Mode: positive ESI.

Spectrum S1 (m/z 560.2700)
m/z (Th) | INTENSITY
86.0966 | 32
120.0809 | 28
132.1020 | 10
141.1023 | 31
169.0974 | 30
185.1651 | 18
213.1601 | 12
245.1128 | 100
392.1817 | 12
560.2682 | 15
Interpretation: Likely CC(N)C(=O)N1CCCC1C(=O)NC(Cc1ccccc1)C(=O)N1CCCC1C(=O)NC(CCC(=O)O)C(=O)O or a close isomer (C27H37N5O8, [M+H]+). Likely class: Polypeptides. RT = 130 s.
Fragment ions: 560.2682 C27H38N5O8+ (precursor); 392.1817 C19H26N3O6+; 245.1128 C10H17N2O5+; 213.1601 C11H21N2O2+; 185.1651 C10H21N2O+; 169.0974 C8H13N2O2+; 141.1023 C7H13N2O+; 132.1020 C6H14NO2+; 120.0809 C8H10N+; 86.0966 C5H12N+
Candidates for C27H37N5O8 [M+H]+, with the chance of each: CC(N)C(=O)N1CCCC1C(=O)NC(Cc1ccccc1)C(=O)N1CCCC1C(=O)NC(CCC(=O)O)C(=O)O 0.72; not listed 0.28

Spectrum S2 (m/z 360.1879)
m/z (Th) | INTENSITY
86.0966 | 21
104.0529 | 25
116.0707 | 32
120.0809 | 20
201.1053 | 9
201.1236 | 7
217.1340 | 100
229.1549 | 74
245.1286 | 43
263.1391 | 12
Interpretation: By mass alone: 120.0809 C8H10N+, 116.0707 C5H10NO2+, 86.0966 C5H12N+. RT = 133 s

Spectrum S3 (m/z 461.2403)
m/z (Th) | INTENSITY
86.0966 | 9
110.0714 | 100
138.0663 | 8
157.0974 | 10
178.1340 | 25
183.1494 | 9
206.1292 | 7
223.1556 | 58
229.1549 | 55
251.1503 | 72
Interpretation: By mass alone: 157.0974 C7H13N2O2+, 138.0663 C6H8N3O+, 110.0714 C5H8N3+, 86.0966 C5H12N+. Ranked ion formulas (unconfirmed): C23H33N4O6+ (score 0.49, explains 91%). RT = 134 s

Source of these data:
Source: Bacillus subtilis
MS platform: Q Exactive
Medium: LB
Material: whole cells
Title: Bacilus subtilis fungus interaction II
